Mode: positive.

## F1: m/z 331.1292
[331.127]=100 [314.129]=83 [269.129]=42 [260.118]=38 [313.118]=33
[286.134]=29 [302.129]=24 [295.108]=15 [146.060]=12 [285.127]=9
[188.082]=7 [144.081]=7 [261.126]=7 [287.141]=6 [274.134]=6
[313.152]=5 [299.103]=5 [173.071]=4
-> Best ion formula, uncertain: C17H19N2O5+. A better scan would help confirm this. tR 3.0 min.

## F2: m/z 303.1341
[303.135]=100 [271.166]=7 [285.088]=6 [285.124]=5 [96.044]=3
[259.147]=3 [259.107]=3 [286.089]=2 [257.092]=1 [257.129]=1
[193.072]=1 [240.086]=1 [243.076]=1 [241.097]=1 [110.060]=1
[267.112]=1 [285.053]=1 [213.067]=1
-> Ion formula C16H19N2O4+; adduct and structure open. A better scan would help confirm this. tR 2.3 min.

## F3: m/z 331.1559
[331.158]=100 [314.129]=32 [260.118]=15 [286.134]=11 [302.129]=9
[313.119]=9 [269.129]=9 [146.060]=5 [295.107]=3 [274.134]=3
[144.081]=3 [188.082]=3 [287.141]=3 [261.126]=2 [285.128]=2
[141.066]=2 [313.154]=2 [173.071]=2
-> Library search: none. Candidate ion formulas, none certain: C20H19N4O+ (score 0.85, explains 65%). The first would be C20H18N4O as [M+H]+. Under C20H19N4O+: fragments: 314.129 C20H16N3O+, 302.129 C19H16N3O+, 286.134 C19H16N3+, 274.134 C18H16N3+, 260.118 C17H14N3+, 188.082 C10H10N3O+, 173.071 C10H9N2O+, 146.060 C9H8NO+, 144.081 C10H10N+. Mass differences fit NH3 to 314.129, CH3NO to 286.134. tR 3.0 min.

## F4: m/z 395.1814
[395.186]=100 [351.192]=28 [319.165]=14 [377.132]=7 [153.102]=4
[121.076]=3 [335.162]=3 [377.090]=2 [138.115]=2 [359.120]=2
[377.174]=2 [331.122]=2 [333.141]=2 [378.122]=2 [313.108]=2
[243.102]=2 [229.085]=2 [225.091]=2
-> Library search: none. Candidate ion formulas, none certain: C19H27N2O7+ (score 0.53, explains 57%). The first would be C19H26N2O7 as [M+H]+. Under C19H27N2O7+: peaks explained: 351.192 C18H27N2O5+, 319.165 C17H23N2O4+, 313.108 C18H17O5+, 243.102 C15H15O3+, 229.085 C14H13O3+, 153.102 C8H13N2O+, 121.076 C7H9N2+. Mass differences fit CO2 to 351.192. tR 2.2 min.

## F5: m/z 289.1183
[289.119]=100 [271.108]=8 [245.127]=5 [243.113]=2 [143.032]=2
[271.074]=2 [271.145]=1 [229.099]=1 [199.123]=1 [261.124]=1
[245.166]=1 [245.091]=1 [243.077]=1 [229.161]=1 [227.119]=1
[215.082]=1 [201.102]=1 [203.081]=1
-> Likely formula C15H16N2O4 ([M+H]+, ion C15H17N2O4+). tR 2.4 min.

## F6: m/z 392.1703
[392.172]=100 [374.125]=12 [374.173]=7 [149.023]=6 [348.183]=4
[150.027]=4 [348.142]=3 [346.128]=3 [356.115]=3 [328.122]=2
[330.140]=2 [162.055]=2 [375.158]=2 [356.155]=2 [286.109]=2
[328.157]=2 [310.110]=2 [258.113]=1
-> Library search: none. Formula: undetermined. Mass differences fit C2H6O to 346.128. tR 2.8 min.

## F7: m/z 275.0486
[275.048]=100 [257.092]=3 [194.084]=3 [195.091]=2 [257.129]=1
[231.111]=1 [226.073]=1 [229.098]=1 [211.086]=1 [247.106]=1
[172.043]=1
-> Ion formula C13H11N2O3S+; adduct and structure open. tR 3.0 min.

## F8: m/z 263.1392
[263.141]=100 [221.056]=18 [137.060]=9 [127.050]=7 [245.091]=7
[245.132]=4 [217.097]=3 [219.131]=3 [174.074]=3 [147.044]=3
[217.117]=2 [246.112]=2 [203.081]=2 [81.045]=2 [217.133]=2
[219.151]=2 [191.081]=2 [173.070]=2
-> Best ion formula, uncertain: C14H19N2O3+. A better scan would help confirm this. tR 2.3 min.

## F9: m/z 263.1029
[263.103]=100[C13H15N2O4+ precursor] [221.056]=33[C10H9N2O4+ loss of C3H6] [137.060]=19[C8H9O2+] [127.050]=16[C5H7N2O2+] [245.090]=10
[217.117]=7 [245.133]=7 [219.134]=6 [174.075]=5 [147.044]=5[C9H7O2+]
[217.098]=4[C12H13N2O2+ loss of CH2O2] [245.111]=4 [246.113]=4 [191.082]=3[C10H11N2O2+ loss of C3H4O2] [81.045]=3[C4H5N2+]
[219.151]=3 [205.097]=3[C11H13N2O2+ loss of C2H2O2] [217.135]=3
-> Likely formula C13H14N2O4 ([M+H]+, ion C13H15N2O4+). tR 2.3 min.

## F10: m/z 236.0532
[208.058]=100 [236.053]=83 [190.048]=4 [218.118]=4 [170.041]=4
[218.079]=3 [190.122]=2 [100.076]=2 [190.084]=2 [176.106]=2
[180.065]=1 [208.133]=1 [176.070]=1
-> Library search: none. Candidate ion formulas, none certain: C9H11NNaO5+ (score 0.24, explains 56%). Mass differences fit CO to 208.058. tR 3.1 min.

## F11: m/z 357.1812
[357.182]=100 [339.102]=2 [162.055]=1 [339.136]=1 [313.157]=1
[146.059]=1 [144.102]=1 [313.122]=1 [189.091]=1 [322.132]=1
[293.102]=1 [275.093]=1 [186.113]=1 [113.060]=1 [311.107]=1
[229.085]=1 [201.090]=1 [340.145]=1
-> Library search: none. Formula: undetermined. Small ions: 144.102 C7H14NO2+, 113.060 C6H9O2+. tR 2.7 min.

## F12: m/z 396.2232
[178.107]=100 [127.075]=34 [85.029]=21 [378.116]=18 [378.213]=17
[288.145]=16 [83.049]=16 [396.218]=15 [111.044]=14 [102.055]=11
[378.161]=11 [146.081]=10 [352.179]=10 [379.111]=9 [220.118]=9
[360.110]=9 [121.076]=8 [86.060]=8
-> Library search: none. Candidate ion formulas, none certain: C17H34NO9+ (score 0.87, explains 66%). Under C17H34NO9+: fragments: 378.213 C17H32NO8+, 220.118 C9H18NO5+, 178.107 C7H16NO4+, 146.081 C6H12NO3+, 127.075 C7H11O2+, 111.044 C6H7O2+, 102.055 C4H8NO2+, 86.060 C4H8NO+, 85.029 C4H5O2+, 83.049 C5H7O+. Mass differences fit H2O to 378.213. tR 2.4 min.

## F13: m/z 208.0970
[208.097]=100[C11H14NO3+ precursor] [122.060]=14[C7H8NO+ loss of C4H6O2] [162.091]=3[C10H12NO+ loss of CH2O2] [190.084]=3 [190.122]=3
[162.055]=1[C9H8NO2+ loss of C2H6O] [148.112]=1 [148.076]=1[C9H10NO+ loss of C2H4O2] [138.055]=1[C7H8NO2+ loss of C4H6O] [190.049]=1
[191.082]=1 [162.128]=1 [134.060]=1[C8H8NO+ loss of C3H6O2] [190.099]=1 [146.060]=1[C9H8NO+ loss of C2H6O2]
[180.100]=1 [162.066]=1 [180.048]=1
-> Likely formula C11H13NO3 ([M+H]+, ion C11H14NO3+). tR 3.1 min.

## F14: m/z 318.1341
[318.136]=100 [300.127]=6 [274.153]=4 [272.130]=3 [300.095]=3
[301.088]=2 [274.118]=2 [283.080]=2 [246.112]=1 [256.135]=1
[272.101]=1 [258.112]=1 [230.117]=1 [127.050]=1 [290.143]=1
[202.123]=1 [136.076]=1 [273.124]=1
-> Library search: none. Formula: undetermined. Mass differences fit C2H4O2 to 258.112. Small ions: 127.050 C5H7N2O2+. tR 2.0 min.

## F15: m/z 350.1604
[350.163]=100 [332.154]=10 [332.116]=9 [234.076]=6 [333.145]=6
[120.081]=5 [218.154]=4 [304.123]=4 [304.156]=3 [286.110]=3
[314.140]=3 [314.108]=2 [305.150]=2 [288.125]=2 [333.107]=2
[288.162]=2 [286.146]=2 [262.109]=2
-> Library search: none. Formula: undetermined. Mass differences fit 2 H2O to 314.140. Small ions: 120.081 C8H10N+. Possible markers: 120.081 (phenylalanine immonium). tR 3.1 min.

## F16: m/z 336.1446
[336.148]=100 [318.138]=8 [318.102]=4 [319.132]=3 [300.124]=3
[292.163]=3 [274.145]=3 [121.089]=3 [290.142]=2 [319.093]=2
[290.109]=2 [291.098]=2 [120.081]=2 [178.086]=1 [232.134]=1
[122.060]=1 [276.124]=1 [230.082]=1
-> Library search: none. Formula: undetermined. Mass differences fit 2 H2O to 300.124, C2H4O2 to 276.124. Small ions: 122.060 C7H8NO+, 120.081 C8H10N+. Possible markers: 120.081 (phenylalanine immonium). tR 2.0 min.

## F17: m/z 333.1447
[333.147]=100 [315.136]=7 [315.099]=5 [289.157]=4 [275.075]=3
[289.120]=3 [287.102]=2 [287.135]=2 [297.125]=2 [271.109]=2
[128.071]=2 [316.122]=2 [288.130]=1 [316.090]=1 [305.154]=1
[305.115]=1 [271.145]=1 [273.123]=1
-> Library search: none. Formula: undetermined. Mass differences fit C2H6O to 287.102, C2H4O2 to 273.123. Small ions: 128.071 C6H10NO2+. tR 2.3 min.

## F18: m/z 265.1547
[265.155]=100[C14H21N2O3+ precursor] [177.054]=22[C10H9O3+ feruloyl acylium] [247.108]=12 [247.145]=5[C14H19N2O2+ loss of H2O] [165.102]=5[C9H13N2O+]
[145.028]=5[C9H5O2+] [219.115]=4 [98.097]=3[C6H12N+] [165.091]=3[C10H13O2+] [89.107]=2[C4H13N2+ from *NCCCCN]
[247.075]=2 [219.149]=2[C13H19N2O+ loss of CH2O2] [248.129]=2[C14H18NO3+ loss of NH3] [229.099]=2 [188.070]=2[C11H10NO2+ loss of C3H11NO]
[203.118]=1[C12H15N2O+ loss of C2H6O2] [123.092]=1[C7H11N2+] [147.044]=1[C9H7O2+ coumaroyl acylium]
-> Likely Feruloylputrescine, COc1cc(C=CC(=O)NCCCCN)ccc1O (C14H20N2O3, [M+H]+). tR 3.0 min.
Candidates for C14H20N2O3 [M+H]+, with the chance of each: Feruloylputrescine, COc1cc(C=CC(=O)NCCCCN)ccc1O 71%; COc1ccc(C=CC(=O)NCCCCN)cc1O 3%; not listed 26%

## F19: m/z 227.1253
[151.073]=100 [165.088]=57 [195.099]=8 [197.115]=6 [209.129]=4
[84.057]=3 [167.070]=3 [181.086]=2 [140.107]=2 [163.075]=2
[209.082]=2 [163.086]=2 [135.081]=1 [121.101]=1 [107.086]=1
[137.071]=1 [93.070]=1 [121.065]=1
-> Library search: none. Candidate ion formulas, none certain: C10H20NaO4+ (score 0.18, explains 71%). tR 3.1 min.

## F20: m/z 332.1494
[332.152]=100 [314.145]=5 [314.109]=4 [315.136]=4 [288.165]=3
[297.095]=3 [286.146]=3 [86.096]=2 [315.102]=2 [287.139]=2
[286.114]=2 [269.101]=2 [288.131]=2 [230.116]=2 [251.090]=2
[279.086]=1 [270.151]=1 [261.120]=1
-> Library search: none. Formula: undetermined. Small ions: 86.096 C5H12N+. Possible markers: 86.096 (leucine or isoleucine immonium). tR 2.9 min.

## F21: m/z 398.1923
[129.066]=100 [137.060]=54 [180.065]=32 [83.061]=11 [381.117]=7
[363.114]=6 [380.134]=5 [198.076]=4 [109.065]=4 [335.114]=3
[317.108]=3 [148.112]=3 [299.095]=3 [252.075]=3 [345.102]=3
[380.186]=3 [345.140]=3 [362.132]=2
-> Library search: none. Candidate ion formulas, none certain: C18H28N3O7+ (score 0.77, explains 60%). The first would be C18H27N3O7 as [M+H]+. Under C18H28N3O7+: assigned ions: 198.076 C9H12NO4+, 180.065 C9H10NO3+, 137.060 C8H9O2+, 129.066 C5H9N2O2+, 83.061 C4H7N2+. tR 2.7 min.

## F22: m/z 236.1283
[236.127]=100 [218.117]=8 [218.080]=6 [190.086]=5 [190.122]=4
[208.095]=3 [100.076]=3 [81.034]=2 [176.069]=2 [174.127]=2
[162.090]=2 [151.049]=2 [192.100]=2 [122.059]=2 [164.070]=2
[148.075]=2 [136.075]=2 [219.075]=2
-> Ion formula C13H18NO3+; adduct and structure open. tR 2.0 min.

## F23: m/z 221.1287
[221.128]=100[C12H17N2O2+ precursor] [193.061]=6 [203.082]=4 [158.060]=4[C10H8NO+ loss of C2H9NO] [176.107]=3[C11H14NO+ loss of CH3NO]
[81.034]=3[C5H5O+] [125.023]=3 [203.118]=3[C12H15N2O+ loss of H2O] [161.096]=3[C11H13O+ loss of CH4N2O] [175.087]=3[C10H11N2O+ loss of C2H6O]
[136.076]=2[C8H10NO+ loss of C4H7NO] [165.054]=1 [179.106]=1[C11H15O2+ loss of CH2N2] [193.097]=1[C10H13N2O2+ loss of C2H4] [131.060]=1[C8H7N2+ loss of C4H10O2]
[175.123]=1[C11H15N2+ loss of CH2O2] [109.076]=1[C6H9N2+] [179.082]=1[C9H11N2O2+ loss of C3H6]
-> Best ion formula, uncertain: C12H17N2O2+. tR 2.3 min.

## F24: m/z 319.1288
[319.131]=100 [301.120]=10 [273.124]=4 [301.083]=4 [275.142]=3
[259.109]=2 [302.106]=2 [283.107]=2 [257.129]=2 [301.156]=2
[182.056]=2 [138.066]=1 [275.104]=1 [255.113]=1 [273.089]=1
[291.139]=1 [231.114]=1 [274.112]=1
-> Ion formula C16H19N2O5+; adduct and structure open. tR 2.4 min.

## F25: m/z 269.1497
[269.150]=100[C13H21N2O4+ precursor] [251.140]=7[C13H19N2O3+ loss of H2O] [223.144]=5[C12H19N2O2+ loss of CH2O2] [197.129]=3[C10H17N2O2+ loss of C3H4O2] [237.124]=2[C12H17N2O3+ loss of CH4O]
[209.130]=2 [179.154]=2[C11H19N2+ loss of C2H2O4] [205.087]=2 [167.082]=2[C8H11N2O2+] [163.075]=2[C10H11O2+]
[173.060]=2[C11H9O2+ loss of C2H12N2O2] [252.135]=2 [187.075]=2[C12H11O2+ loss of CH10N2O2] [215.070]=2 [225.139]=1
[177.091]=1[C11H13O2+ loss of C2H8N2O2] [251.090]=1 [145.065]=1[C10H9O+]
-> Likely formula C13H20N2O4 ([M+H]+, ion C13H21N2O4+). tR 2.6 min.

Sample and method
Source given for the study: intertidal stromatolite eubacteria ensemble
Mass spectrometer: Q Exactive
Study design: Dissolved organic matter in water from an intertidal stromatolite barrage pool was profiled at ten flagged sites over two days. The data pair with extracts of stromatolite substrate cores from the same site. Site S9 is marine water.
Extract: methanol (100%)
Material: pool water (dissolved organic matter)
Setting: stromatolite barrage pool
Method: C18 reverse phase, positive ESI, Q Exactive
Site: S1
Data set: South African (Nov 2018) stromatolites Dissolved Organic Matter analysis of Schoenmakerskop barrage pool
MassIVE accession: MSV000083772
